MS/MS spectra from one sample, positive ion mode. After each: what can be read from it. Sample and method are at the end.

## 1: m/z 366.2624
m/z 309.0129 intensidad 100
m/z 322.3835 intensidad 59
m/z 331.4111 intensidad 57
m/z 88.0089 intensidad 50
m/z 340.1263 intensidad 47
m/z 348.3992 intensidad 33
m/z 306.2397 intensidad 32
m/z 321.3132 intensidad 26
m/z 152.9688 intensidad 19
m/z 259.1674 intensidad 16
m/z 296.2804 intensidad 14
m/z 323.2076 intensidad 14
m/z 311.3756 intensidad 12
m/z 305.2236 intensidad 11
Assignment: Best ion formula, uncertain: C21H36NO4+. Some main peaks are unassigned, so the spectrum may be mixed. It comes off at 5017 s.

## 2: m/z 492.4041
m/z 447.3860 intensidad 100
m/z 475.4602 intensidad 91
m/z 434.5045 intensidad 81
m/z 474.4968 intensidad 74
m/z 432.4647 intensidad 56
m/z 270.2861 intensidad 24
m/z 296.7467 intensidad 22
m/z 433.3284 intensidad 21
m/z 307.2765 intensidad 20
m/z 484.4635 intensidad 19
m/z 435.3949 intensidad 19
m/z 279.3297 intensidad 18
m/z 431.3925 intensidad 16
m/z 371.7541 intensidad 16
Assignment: Best ion formula, uncertain: C30H54NO4+. This scan alone may not settle the call. It comes off at 5029 s.

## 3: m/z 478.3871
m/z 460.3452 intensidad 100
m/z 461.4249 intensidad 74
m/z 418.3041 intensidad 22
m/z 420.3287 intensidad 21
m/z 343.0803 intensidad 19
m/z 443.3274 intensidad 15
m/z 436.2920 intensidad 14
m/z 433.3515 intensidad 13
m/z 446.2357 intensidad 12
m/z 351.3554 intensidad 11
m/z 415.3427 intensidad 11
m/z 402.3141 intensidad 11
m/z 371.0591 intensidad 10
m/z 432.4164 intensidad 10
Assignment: Best ion formula, uncertain: C29H52NO4+. Some main peaks are unassigned, so the spectrum may be mixed. It comes off at 5096 s.

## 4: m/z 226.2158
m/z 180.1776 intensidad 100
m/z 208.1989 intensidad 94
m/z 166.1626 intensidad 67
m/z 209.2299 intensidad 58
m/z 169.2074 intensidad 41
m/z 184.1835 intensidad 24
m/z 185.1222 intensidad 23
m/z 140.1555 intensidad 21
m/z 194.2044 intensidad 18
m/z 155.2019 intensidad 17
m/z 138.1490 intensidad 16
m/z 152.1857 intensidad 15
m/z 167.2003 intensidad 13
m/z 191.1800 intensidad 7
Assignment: Best ion formula, uncertain: C14H28NO+. Another ion of the same compound would help confirm this. Some main peaks are unassigned, so the spectrum may be mixed. It comes off at 5033 s.

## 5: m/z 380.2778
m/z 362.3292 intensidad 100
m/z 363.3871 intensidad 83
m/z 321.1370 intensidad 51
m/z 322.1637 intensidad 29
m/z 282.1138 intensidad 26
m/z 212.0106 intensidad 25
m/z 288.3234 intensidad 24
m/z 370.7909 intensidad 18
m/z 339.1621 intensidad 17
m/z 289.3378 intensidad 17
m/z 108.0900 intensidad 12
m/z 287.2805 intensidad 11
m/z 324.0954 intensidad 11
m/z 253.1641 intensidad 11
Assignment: Best ion formula, uncertain: C22H38NO4+. Some main peaks are unassigned, so the spectrum may be mixed. It comes off at 5075 s.

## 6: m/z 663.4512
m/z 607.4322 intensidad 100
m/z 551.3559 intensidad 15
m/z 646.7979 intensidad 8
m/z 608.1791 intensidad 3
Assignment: Ion formula C42H64O4P+; adduct and structure open. This scan alone may not settle the call. It comes off at 5117 s.

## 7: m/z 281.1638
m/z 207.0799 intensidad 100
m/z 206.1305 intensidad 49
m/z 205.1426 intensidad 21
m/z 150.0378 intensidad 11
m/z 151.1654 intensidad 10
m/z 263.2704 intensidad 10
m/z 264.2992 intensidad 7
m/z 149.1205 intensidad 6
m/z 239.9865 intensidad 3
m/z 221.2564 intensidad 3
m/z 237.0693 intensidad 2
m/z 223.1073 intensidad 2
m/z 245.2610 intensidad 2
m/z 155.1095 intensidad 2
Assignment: Likely formula C18H20N2O ([M+H]+, ion C18H21N2O+). This scan alone may not settle the call. It comes off at 5035 s.
Peaks:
207.0799 C15H11O+

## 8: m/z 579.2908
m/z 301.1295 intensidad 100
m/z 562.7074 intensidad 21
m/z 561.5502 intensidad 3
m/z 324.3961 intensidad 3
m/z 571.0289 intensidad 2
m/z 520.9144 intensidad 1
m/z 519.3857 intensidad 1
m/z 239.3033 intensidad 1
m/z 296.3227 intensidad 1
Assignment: Best ion formula, uncertain: C32H44NaO8+. This scan alone may not settle the call. It comes off at 5115 s.

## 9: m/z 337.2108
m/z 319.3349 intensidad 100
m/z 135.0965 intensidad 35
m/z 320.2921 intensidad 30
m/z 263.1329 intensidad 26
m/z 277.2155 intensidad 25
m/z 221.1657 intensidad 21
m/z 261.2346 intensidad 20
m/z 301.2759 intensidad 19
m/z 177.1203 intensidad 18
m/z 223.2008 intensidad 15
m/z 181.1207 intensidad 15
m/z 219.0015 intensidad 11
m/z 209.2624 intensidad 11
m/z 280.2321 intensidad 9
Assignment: Best ion formula, uncertain: C18H29N2O4+. This scan alone may not settle the call. Some main peaks are unassigned, so the spectrum may be mixed. It comes off at 4999 s.

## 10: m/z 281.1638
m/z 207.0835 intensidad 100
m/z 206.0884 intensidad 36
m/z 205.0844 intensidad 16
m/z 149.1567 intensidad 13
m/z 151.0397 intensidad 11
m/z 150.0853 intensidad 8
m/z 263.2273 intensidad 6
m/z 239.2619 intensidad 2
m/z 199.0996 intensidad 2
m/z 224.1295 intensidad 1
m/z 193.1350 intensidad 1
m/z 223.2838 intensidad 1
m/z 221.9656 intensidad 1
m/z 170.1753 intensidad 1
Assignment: Best ion formula, uncertain: C18H21N2O+. This scan alone may not settle the call. Some main peaks are unassigned, so the spectrum may be mixed. It comes off at 5099 s.

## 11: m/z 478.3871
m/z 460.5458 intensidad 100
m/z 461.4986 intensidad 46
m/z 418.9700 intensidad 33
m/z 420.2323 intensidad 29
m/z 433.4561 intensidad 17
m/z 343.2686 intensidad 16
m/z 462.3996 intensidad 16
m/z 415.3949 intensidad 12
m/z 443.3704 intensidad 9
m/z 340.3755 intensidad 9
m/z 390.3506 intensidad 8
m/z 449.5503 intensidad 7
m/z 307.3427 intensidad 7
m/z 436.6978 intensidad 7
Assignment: Best ion formula, uncertain: C29H52NO4+. Some main peaks are unassigned, so the spectrum may be mixed. It comes off at 5032 s.

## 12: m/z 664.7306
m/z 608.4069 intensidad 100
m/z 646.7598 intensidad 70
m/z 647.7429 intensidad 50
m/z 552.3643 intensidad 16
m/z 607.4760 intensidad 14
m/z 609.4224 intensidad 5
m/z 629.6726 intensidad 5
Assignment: Likely inorganic or metal-containing ion. It comes off at 5042 s.

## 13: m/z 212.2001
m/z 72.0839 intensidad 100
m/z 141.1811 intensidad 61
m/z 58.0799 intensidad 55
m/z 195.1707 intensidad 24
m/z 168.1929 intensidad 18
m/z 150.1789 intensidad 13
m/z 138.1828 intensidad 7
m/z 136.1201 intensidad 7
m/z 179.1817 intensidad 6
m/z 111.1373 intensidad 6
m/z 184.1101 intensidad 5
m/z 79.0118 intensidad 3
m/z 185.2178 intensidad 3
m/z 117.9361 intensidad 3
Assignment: Best ion formula, uncertain: C13H26NO+. Some main peaks are unassigned, so the spectrum may be mixed. It comes off at 5089 s.

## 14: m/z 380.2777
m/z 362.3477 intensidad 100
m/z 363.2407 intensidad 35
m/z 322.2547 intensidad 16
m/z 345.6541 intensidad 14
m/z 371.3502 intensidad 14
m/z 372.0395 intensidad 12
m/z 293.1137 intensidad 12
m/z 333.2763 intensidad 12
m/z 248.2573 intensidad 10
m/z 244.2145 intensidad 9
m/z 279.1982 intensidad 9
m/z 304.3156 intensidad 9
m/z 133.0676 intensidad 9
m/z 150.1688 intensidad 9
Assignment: Best ion formula, uncertain: C22H38NO4+. Some main peaks are unassigned, so the spectrum may be mixed. It comes off at 5011 s.

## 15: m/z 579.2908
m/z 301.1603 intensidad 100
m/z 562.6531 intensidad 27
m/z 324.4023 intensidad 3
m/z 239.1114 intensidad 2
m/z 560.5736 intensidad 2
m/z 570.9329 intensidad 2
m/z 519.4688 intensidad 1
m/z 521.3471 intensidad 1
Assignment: Best ion formula, uncertain: C32H44NaO8+. This scan alone may not settle the call. It comes off at 5051 s.
Peaks:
301.1603 C13H26NaO6+

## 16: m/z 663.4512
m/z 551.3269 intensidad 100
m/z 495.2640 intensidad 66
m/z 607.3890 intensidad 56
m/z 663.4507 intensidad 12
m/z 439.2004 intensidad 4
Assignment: [M+H]+ of C42H63O4P; probably Tris(2,4-di-tert-butylphenyl)phosphate, CC(C)(C)c1ccc(OP(=O)(Oc2ccc(C(C)(C)C)cc2C(C)(C)C)Oc2ccc(C(C)(C)C)cc2C(C)(C)C)c(C(C)(C)C)c1 or a near isomer. Class: Organic phosphoric acids and derivatives. It comes off at 5051 s.
Structure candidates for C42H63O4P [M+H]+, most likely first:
Tris(2,4-di-tert-butylphenyl)phosphate, CC(C)(C)c1ccc(OP(=O)(Oc2ccc(C(C)(C)C)cc2C(C)(C)C)Oc2ccc(C(C)(C)C)cc2C(C)(C)C)c(C(C)(C)C)c1, p=0.43
tris(3,5-ditert-butylphenyl) phosphate, CC(C)(C)c1cc(OP(=O)(Oc2cc(C(C)(C)C)cc(C(C)(C)C)c2)Oc2cc(C(C)(C)C)cc(C(C)(C)C)c2)cc(C(C)(C)C)c1, p=0.04
none of these, p=0.53
Peaks:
439.2004 C26H32O4P+
495.2640 C30H40O4P+
551.3269 C34H48O4P+
607.3890 C38H56O4P+
663.4507 precursor

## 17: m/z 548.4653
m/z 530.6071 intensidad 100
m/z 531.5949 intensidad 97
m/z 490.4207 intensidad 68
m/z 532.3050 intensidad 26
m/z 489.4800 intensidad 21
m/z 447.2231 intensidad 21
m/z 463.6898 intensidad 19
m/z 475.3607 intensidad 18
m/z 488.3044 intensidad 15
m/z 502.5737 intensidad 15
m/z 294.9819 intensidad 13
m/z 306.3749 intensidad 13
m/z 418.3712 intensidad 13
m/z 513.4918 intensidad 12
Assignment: Best ion formula, uncertain: C34H62NO4+. This scan alone may not settle the call. It comes off at 5087 s.

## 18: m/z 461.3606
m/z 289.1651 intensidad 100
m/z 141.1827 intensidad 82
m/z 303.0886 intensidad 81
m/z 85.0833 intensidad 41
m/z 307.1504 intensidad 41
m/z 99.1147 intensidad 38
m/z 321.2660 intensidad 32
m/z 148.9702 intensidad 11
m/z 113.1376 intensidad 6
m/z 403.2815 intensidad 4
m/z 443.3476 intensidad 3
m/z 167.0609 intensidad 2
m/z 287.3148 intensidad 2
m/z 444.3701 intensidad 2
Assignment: Best ion formula, uncertain: C29H49O4+. Another ion of the same compound would help confirm this. Some main peaks are unassigned, so the spectrum may be mixed. It comes off at 5072 s.

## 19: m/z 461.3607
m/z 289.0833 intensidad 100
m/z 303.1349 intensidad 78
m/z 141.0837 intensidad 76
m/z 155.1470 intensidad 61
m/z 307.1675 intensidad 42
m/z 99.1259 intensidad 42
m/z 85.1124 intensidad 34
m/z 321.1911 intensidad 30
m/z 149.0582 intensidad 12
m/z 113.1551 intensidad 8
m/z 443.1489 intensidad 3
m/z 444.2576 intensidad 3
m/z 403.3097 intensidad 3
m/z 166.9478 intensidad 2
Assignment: Best ion formula, uncertain: C29H49O4+. This scan alone may not settle the call. Some main peaks are unassigned, so the spectrum may be mixed. It comes off at 5008 s.

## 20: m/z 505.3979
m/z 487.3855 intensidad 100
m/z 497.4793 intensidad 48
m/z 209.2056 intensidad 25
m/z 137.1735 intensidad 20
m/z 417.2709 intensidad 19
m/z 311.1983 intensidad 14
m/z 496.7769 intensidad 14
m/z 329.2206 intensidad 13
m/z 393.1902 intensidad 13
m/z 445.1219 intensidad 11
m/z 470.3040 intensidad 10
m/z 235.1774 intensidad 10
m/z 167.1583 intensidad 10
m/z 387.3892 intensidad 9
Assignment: Best ion formula, uncertain: C30H53N2O4+. It comes off at 5058 s.

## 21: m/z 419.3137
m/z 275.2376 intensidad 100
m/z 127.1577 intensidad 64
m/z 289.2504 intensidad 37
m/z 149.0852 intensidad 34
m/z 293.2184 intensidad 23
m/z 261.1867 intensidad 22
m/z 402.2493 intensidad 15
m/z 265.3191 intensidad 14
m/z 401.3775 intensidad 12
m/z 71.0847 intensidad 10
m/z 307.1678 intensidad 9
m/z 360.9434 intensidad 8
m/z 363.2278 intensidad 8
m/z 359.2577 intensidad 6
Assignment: Best ion formula, uncertain: C26H43O4+. It comes off at 4991 s.

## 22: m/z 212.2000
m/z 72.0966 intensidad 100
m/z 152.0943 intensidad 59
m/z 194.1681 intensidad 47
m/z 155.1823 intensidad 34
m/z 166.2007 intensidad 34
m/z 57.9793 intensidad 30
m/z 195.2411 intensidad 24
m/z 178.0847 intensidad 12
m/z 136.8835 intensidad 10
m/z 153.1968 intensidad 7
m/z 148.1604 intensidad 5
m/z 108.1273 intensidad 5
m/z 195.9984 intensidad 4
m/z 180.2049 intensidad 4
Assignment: Best ion formula, uncertain: C13H26NO+. Some main peaks are unassigned, so the spectrum may be mixed. It comes off at 5027 s.

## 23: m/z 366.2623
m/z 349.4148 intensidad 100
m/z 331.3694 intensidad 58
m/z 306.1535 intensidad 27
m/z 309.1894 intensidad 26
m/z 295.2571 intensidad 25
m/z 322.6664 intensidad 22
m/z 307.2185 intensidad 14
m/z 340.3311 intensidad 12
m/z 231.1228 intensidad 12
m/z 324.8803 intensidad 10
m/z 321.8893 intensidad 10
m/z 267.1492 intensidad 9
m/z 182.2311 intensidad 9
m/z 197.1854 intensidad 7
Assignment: Best ion formula, uncertain: C21H36NO4+. This scan alone may not settle the call. Some main peaks are unassigned, so the spectrum may be mixed. It comes off at 5082 s.

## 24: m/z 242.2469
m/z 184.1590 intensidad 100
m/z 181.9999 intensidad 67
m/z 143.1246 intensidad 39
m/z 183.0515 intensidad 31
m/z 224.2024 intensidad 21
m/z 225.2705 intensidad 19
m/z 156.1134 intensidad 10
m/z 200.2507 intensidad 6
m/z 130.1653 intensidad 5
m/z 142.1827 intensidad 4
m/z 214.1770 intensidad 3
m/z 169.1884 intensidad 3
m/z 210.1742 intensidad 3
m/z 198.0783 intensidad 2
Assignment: Best ion formula, uncertain: C15H32NO+. This scan alone may not settle the call. Some main peaks are unassigned, so the spectrum may be mixed. It comes off at 5076 s.

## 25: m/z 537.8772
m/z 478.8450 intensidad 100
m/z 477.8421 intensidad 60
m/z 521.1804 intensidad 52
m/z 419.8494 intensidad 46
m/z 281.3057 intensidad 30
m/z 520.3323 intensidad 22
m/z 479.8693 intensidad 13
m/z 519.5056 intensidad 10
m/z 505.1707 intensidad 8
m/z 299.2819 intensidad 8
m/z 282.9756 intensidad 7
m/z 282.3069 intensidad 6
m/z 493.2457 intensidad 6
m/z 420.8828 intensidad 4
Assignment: Likely inorganic or metal-containing ion. This scan alone may not settle the call. It comes off at 5063 s.

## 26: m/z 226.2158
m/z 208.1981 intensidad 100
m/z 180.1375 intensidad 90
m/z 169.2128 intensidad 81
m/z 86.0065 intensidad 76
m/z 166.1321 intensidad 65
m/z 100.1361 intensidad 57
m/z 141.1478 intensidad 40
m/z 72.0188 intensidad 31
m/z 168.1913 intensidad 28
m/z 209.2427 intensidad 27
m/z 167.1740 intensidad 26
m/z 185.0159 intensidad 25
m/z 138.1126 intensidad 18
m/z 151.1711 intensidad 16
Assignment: Best ion formula, uncertain: C14H28NO+. Another ion of the same compound would help confirm this. Some main peaks are unassigned, so the spectrum may be mixed. It comes off at 5097 s.

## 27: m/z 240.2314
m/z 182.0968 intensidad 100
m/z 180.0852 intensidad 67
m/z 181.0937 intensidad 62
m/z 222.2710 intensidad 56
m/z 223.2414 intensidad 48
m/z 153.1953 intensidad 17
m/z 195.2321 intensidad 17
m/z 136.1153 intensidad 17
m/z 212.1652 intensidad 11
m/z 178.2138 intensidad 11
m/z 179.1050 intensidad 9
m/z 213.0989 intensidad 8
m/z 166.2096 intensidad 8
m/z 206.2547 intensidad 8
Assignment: Best ion formula, uncertain: C15H30NO+. This scan alone may not settle the call. Some main peaks are unassigned, so the spectrum may be mixed. It comes off at 5105 s.

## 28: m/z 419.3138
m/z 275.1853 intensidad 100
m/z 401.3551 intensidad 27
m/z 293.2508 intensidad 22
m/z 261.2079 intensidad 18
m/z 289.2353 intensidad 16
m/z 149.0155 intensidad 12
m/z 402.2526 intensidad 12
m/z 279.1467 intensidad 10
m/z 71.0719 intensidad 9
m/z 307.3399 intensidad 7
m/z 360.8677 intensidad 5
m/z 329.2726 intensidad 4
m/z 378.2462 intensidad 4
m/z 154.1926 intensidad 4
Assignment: Best ion formula, uncertain: C26H43O4+. This scan alone may not settle the call. Some main peaks are unassigned, so the spectrum may be mixed. It comes off at 5109 s.

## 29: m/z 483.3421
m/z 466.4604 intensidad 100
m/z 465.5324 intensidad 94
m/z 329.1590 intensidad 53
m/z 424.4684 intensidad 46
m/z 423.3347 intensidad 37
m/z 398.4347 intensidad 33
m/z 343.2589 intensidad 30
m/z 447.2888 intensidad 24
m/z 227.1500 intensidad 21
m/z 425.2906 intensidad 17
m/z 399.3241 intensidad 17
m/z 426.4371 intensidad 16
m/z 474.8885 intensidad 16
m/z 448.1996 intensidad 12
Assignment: Best ion formula, uncertain: C29H48NaO4+. Another ion of the same compound would help confirm this. It comes off at 5053 s.

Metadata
Organism: Homo sapiens
MS platform: LTQ Orbitrap Velos
Treatment: mock infection
Method: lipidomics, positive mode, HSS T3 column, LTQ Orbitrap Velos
Extract: MPLEx chloroform phase (lipids)
Time: 12 h
Material: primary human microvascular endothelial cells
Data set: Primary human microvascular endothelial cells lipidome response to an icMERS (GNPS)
Tags: omics, lipidomics, MERS-CoV
Repository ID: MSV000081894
